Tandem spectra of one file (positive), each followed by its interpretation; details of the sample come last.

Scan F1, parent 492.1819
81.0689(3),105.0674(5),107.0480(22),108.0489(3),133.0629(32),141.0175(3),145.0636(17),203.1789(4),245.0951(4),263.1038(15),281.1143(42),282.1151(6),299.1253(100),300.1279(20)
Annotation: [M+NH4]+ of C24H26O10; a weak lead is Enterolactone 3''-glucuronide, O=C1OCC(Cc2cccc(OC3OC(C(=O)O)C(O)C(O)C3O)c2)C1Cc1cccc(O)c1 or something close to it. Class: Lignan glycosides. Confidence 0.51. Observed at 528 s. Collision energy 20.
Assigned peaks: 299.1253 = C18H19O4+; 281.1143 = C18H17O3+; 263.1038 = C18H15O2+; 245.0951 = C18H13O+; 145.0636 = C10H9O+; 133.0629 = C9H9O+; 107.0480 = C7H7O+
Structure candidates for C24H26O10 [M+NH4]+, most likely first: Enterolactone 3''-glucuronide, O=C1OCC(Cc2cccc(OC3OC(C(=O)O)C(O)C(O)C3O)c2)C1Cc1cccc(O)c1 (0.26); Enterolactone 3'-glucuronide, O=C1OCC(Cc2cccc(O)c2)C1Cc1cccc(OC2OC(C(=O)O)C(O)C(O)C2O)c1 (0.24); not listed (0.50)

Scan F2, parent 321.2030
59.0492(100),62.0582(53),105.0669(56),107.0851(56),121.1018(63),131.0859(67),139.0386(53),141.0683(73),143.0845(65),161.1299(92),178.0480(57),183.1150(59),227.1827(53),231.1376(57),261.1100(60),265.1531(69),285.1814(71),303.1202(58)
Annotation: Tentative composition C19H29O4+. Some main peaks are unassigned, so the spectrum may be mixed. Observed at 528 s. Collision energy 20.

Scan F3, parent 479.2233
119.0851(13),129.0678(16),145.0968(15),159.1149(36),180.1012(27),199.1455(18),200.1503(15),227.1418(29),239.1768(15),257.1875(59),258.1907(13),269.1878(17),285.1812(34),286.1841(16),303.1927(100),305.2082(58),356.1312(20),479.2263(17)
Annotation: Tentative composition C25H35O9+. Confidence 0.72. Observed at 528 s. Collision energy 20.
Assigned peaks: 479.2263 = C25H35O9+ (precursor); 305.2082 = C19H29O3+; 303.1927 = C19H27O3+; 269.1878 = C19H25O+; 257.1875 = C18H25O+; 239.1768 = C18H23+; 227.1418 = C16H19O+; 159.1149 = C12H15+; 119.0851 = C9H11+

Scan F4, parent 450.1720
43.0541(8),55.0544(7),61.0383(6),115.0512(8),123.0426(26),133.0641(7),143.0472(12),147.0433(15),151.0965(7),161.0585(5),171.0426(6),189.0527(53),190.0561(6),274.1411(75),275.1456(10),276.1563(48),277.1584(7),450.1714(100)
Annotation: C22H28NO9+; most likely C22H27NO9 as [M+H]+. No structure assigned. Confidence 0.82. Observed at 528 s. Collision energy 20.
Assigned peaks: 450.1714 = C22H28NO9+ (precursor); 274.1411 = C16H20NO3+; 189.0527 = C11H9O3+; 171.0426 = C11H7O2+; 161.0585 = C10H9O2+; 147.0433 = C9H7O2+; 143.0472 = C10H7O+; 133.0641 = C9H9O+; 123.0426 = C7H7O2+; 55.0544 = C4H7+; 43.0541 = C3H7+

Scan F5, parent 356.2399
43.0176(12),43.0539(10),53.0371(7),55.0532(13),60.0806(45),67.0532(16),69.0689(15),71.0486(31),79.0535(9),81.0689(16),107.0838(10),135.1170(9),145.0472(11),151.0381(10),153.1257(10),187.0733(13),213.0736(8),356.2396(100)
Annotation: Tentative composition C19H34NO5+. Confidence 0.81. Observed at 528 s. Collision energy 20.
Assigned peaks: 356.2396 = C19H34NO5+ (precursor); 213.0736 = C10H13O5+; 187.0733 = C12H11O2+; 153.1257 = C10H17O+; 151.0381 = C8H7O3+; 107.0838 = C8H11+; 81.0689 = C6H9+; 79.0535 = C6H7+; 71.0486 = C4H7O+; 69.0689 = C5H9+; 67.0532 = C5H7+; 60.0806 = C3H10N+; 55.0532 = C4H7+; 43.0539 = C3H7+; 43.0176 = C2H3O+

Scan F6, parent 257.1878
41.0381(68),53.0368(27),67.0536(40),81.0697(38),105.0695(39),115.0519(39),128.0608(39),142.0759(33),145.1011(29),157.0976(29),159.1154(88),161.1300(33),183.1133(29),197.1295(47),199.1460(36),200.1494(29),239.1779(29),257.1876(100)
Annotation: Tentative composition C18H25O+. Confidence 0.85. Observed at 528 s. Collision energy 20.
Assigned peaks: 257.1876 = C18H25O+ (precursor); 239.1779 = C18H23+ (loss of H2O); 199.1460 = C15H19+ (loss of C3H6O); 159.1154 = C12H15+ (loss of C6H10O); 145.1011 = C11H13+; 142.0759 = C11H10+•; 128.0608 = C10H8+•; 105.0695 = C8H9+; 81.0697 = C6H9+; 67.0536 = C5H7+; 41.0381 = C3H5+
Structure candidates for C18H24O [M+H]+, most likely first: CC12C=CC=C1C1=CCC3CC(O)CCC3C1CC2 (0.20); CC12C=CC=C1C1=CCC3CCC(O)CC3C1CC2 (0.17); CC12C=CC=C1C1=CCC3C(O)CCCC3C1CC2 (0.07); not listed (0.56)

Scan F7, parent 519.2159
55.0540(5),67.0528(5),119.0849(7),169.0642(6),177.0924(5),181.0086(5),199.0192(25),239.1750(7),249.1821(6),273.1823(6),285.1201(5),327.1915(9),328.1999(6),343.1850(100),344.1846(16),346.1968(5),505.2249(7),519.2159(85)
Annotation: Tentative composition C25H36NaO10+. Confidence 0.57. Observed at 528 s. Collision energy 20.
Assigned peaks: 519.2159 = C25H36NaO10+ (precursor); 343.1850 = C19H28NaO4+; 327.1915 = C19H28NaO3+; 273.1823 = C18H25O2+; 249.1821 = C16H25O2+; 199.0192 = C6H8NaO6+; 181.0086 = C6H6NaO5+; 169.0642 = C12H9O+; 119.0849 = C9H11+; 67.0528 = C5H7+; 55.0540 = C4H7+

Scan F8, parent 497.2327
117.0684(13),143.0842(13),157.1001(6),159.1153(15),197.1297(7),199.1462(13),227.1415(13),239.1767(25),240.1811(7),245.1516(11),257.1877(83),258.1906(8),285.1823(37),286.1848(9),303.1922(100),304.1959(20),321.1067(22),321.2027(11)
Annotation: C25H37O10+; most likely C25H36O10 as [M+H]+. No structure assigned. Confidence 0.86. Observed at 528 s. Collision energy 20.
Assigned peaks: 321.2027 = C19H29O4+; 303.1922 = C19H27O3+; 285.1823 = C19H25O2+; 257.1877 = C18H25O+; 245.1516 = C16H21O2+; 239.1767 = C18H23+; 227.1415 = C16H19O+; 199.1462 = C15H19+; 159.1153 = C12H15+; 157.1001 = C12H13+; 143.0842 = C11H11+; 117.0684 = C9H9+

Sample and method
Organism: Homo sapiens
Acquired on: Bruker TIMS tof MS
Sample: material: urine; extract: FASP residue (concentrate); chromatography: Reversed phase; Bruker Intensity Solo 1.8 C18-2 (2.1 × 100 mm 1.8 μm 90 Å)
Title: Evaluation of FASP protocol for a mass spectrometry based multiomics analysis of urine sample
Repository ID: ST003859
